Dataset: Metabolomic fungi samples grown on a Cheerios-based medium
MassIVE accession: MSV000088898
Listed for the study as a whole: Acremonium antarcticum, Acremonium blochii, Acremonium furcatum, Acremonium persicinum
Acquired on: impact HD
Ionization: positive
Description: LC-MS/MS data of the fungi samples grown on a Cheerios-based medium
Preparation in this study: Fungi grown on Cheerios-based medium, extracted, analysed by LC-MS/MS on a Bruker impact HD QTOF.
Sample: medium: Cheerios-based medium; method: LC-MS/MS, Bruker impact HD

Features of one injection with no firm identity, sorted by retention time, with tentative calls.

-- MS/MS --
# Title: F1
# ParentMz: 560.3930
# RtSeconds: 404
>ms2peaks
• pk 123.042 7
• pk 137.058 5 C6H10NaO2+
• pk 177.092 3 C11H13O2+
• pk 179.071 4 C10H11O3+
• pk 190.123 4 C12H16NO+
• pk 197.079 5 C8H14NaO4+
• pk 209.078 5
• pk 216.101 6 C11H15NNaO2+
• pk 223.096 4 C12H15O4+
• pk 236.129 17 C13H18NO3+
• pk 239.090 6 C10H16NaO5+
• pk 254.139 4 C13H20NO4+
• pk 255.120 5 C11H20NaO5+
• pk 283.117 4 C12H20NaO6+
• pk 388.247 12 C21H35NNaO4+
• pk 448.269 19 C23H39NNaO6+
• pk 449.270 5
• pk 500.372 16 C29H51NNaO4+
• pk 501.381 5
• pk 503.330 4
• pk 557.452 4
• pk 560.394 100 C31H55NNaO6+ precursor
-> Tentative composition C31H55NNaO6+. A better scan would help confirm this.

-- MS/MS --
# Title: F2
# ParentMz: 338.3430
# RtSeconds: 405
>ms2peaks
• pk 83.086 12 C6H11+
• pk 86.061 8 C4H8NO+
• pk 93.071 8
• pk 95.087 8
• pk 97.102 5 C7H13+
• pk 102.091 5 C5H12NO+
• pk 109.102 7 C8H13+
• pk 119.085 5
• pk 121.101 10 C9H13+
• pk 123.082 8 C8H11O+
• pk 125.097 5 C8H13O+
• pk 128.112 7
• pk 135.116 9
• pk 163.074 7
• pk 163.150 5
• pk 183.063 8
• pk 193.086 7
• pk 209.080 18
• pk 219.101 8
• pk 256.265 100 C16H34NO+
• pk 257.265 16
• pk 338.343 18 C22H44NO+ precursor
-> Likely formula C22H43NO ([M+H]+, ion C22H44NO+).

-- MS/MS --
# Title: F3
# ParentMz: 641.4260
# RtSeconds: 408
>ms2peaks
• pk 173.061 6 C11H9O2+
• pk 187.076 22 C12H11O2+
• pk 205.086 7 C12H13O3+
• pk 215.071 66 C13H11O3+
• pk 216.075 9
• pk 233.081 26 C13H13O4+
• pk 243.065 21 C14H11O4+
• pk 261.077 23 C14H13O5+
• pk 261.149 20 C16H21O3+
• pk 275.128 12 C16H19O4+
• pk 279.087 7 C14H15O6+
• pk 289.144 100 C17H21O4+
• pk 290.148 19
• pk 307.082 10 C15H15O7+
• pk 307.155 10 C17H23O5+
• pk 317.139 63 C18H21O5+
• pk 318.143 14
• pk 335.150 12 C18H23O6+
• pk 363.218 25 C21H31O5+
• pk 364.222 7
• pk 391.212 33
• pk 392.216 9
-> Tentative composition C35H61O10+. Another ion of the same compound would help confirm this.

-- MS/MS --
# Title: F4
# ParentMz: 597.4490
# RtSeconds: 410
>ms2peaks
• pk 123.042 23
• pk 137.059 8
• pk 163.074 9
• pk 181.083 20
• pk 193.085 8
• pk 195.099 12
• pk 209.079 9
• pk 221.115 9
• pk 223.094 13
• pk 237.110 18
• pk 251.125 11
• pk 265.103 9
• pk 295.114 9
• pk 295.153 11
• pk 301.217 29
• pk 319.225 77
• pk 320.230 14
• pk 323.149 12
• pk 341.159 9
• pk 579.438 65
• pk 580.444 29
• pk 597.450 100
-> Neutral losses: H2O to 579.438.

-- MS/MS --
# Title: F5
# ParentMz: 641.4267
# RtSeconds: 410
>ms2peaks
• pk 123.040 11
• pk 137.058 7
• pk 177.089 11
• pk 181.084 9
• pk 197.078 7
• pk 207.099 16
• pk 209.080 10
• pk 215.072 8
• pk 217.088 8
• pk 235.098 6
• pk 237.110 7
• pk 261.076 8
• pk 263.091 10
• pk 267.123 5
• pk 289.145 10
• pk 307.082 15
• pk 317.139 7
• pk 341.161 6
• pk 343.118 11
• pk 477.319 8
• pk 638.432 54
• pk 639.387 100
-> Tentative composition C35H61O10+. Another ion of the same compound would help confirm this. Much of the strong signal is not assigned to this ion.

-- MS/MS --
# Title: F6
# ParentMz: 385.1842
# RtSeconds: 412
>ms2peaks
• pk 121.062 30 C6H10NaO+
• pk 123.042 99
• pk 123.080 12
• pk 125.021 20 C4H6NaO3+
• pk 137.056 24
• pk 138.066 16
• pk 163.072 14
• pk 164.080 16
• pk 179.069 28 C8H12NaO3+
• pk 179.105 19 C9H16NaO2+
• pk 181.084 57 C8H14NaO3+
• pk 183.063 48 C7H12NaO4+
• pk 193.083 16 C9H14NaO3+
• pk 195.101 19
• pk 197.079 28 C8H14NaO4+
• pk 237.111 14 C11H18NaO4+
• pk 239.084 15
• pk 253.105 31 C11H18NaO5+
• pk 253.144 15 C14H21O4+
• pk 255.121 100 C11H20NaO5+
• pk 383.205 22
• pk 385.179 20
-> Tentative composition C17H30NaO8+.

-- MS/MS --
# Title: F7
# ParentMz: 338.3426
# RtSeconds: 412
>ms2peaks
• pk 69.071 27 C5H9+
• pk 83.086 56 C6H11+
• pk 93.070 32 C7H9+
• pk 95.086 36 C7H11+
• pk 97.065 22 C6H9O+
• pk 97.102 63 C7H13+
• pk 100.076 51 C5H10NO+
• pk 107.086 30 C8H11+
• pk 109.102 21 C8H13+
• pk 111.081 24 C7H11O+
• pk 111.117 23 C8H15+
• pk 114.092 46 C6H12NO+
• pk 121.101 53 C9H13+
• pk 125.096 26 C8H13O+
• pk 135.118 56 C10H15+
• pk 139.112 22 C9H15O+
• pk 142.124 27 C8H16NO+
• pk 149.132 40 C11H17+
• pk 163.148 22 C12H19+
• pk 209.080 24
• pk 303.305 37 C22H39+
• pk 338.343 100 C22H44NO+ precursor
-> Likely formula C22H43NO ([M+H]+, ion C22H44NO+).

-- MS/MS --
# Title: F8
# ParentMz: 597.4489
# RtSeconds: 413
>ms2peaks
• pk 123.041 6
• pk 181.084 5 C8H14NaO3+
• pk 193.084 3
• pk 195.099 2
• pk 209.080 3
• pk 237.112 5
• pk 255.123 2
• pk 295.119 3
• pk 295.153 4
• pk 301.215 28 C18H30NaO2+
• pk 302.218 4
• pk 317.210 46 C18H30NaO3+
• pk 318.212 9
• pk 319.226 100 C18H32NaO3+
• pk 320.229 22
• pk 321.230 3
• pk 325.162 3
• pk 329.159 3
• pk 341.158 3
• pk 594.442 5
• pk 595.435 75
• pk 597.447 21 C36H62NaO5+ precursor
-> Tentative composition C36H62NaO5+.

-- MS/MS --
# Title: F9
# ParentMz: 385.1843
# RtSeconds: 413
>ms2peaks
• pk 97.065 10 C6H9O+
• pk 109.068 10
• pk 121.063 37 C6H10NaO+
• pk 123.043 60
• pk 123.081 17 C8H11O+
• pk 135.078 14 C7H12NaO+
• pk 137.058 50 C6H10NaO2+
• pk 139.073 16 C6H12NaO2+
• pk 165.053 12 C7H10NaO3+
• pk 179.106 12 C11H15O2+
• pk 181.084 28 C8H14NaO3+
• pk 183.065 58 C9H11O4+
• pk 193.085 16 C9H14NaO3+
• pk 197.081 18 C10H13O4+
• pk 223.095 13 C10H16NaO4+
• pk 237.108 16
• pk 251.121 12
• pk 253.102 15
• pk 255.120 100 C11H20NaO5+
• pk 256.129 10
• pk 383.170 13
• pk 385.186 10 C17H30NaO8+ precursor
-> Tentative composition C17H30NaO8+.

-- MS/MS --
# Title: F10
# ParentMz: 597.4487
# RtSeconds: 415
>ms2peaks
• pk 123.042 9
• pk 137.055 4
• pk 181.084 8 C8H14NaO3+
• pk 193.085 6
• pk 209.079 5 C9H14NaO4+
• pk 223.094 4
• pk 237.112 6 C13H17O4+
• pk 245.153 6 C14H22NaO2+
• pk 251.126 4
• pk 255.118 3
• pk 279.121 4 C13H20NaO5+
• pk 293.174 4
• pk 301.214 25 C18H30NaO2+
• pk 302.217 6
• pk 309.168 4 C15H26NaO5+
• pk 317.210 83 C18H30NaO3+
• pk 318.213 19
• pk 319.225 86 C18H32NaO3+
• pk 320.228 20
• pk 323.149 4
• pk 595.434 100
• pk 597.448 57 C36H62NaO5+ precursor
-> Tentative composition C36H62NaO5+.

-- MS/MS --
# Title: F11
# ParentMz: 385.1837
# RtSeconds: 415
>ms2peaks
• pk 97.063 10 C4H10NaO+
• pk 121.063 27 C6H10NaO+
• pk 122.034 14
• pk 123.041 60
• pk 123.117 11 C9H15+
• pk 125.020 11
• pk 137.058 20 C6H10NaO2+
• pk 138.066 10
• pk 139.076 11 C8H11O2+
• pk 164.081 14
• pk 169.047 11
• pk 179.071 14 C10H11O3+
• pk 181.083 25 C8H14NaO3+
• pk 183.062 34
• pk 195.098 17
• pk 197.080 15
• pk 223.095 13 C10H16NaO4+
• pk 237.110 17 C11H18NaO4+
• pk 239.085 11
• pk 253.105 22 C11H18NaO5+
• pk 255.121 100 C11H20NaO5+
• pk 256.126 20
-> Tentative composition C17H30NaO8+.

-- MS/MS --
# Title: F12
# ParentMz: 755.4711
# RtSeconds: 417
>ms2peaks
• pk 237.113 1 C13H17O4+
• pk 699.410 4 C38H60NaO10+
• pk 700.413 1
• pk 753.454 2
• pk 755.471 100 C42H68NaO10+ precursor
-> Tentative composition C42H68NaO10+.

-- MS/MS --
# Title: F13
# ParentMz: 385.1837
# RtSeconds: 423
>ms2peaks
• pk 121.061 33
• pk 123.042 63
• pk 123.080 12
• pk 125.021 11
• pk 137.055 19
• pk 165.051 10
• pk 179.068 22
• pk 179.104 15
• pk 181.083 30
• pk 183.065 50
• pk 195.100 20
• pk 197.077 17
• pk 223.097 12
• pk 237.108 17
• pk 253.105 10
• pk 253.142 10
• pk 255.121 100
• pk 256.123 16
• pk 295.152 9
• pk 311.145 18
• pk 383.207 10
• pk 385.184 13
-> Neutral losses: C5H8O4 to 253.142.

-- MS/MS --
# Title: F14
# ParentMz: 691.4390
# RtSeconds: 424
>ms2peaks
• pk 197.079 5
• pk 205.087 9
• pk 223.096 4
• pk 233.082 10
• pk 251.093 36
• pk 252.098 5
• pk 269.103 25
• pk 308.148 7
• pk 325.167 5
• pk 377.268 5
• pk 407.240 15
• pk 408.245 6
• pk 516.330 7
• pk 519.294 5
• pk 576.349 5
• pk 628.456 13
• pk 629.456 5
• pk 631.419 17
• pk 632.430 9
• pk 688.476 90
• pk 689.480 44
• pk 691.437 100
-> Likely formula C37H64O10 ([M+Na]+, ion C37H64NaO10+).

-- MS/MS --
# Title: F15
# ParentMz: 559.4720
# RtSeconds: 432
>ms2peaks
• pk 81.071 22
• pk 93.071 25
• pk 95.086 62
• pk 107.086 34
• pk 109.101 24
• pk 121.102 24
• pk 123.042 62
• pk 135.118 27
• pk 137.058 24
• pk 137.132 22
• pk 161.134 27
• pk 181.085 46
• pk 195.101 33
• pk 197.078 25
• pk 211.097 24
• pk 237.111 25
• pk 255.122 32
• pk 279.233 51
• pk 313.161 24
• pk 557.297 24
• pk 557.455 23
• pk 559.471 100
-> Tentative composition C36H63O4+. A better scan would help confirm this.
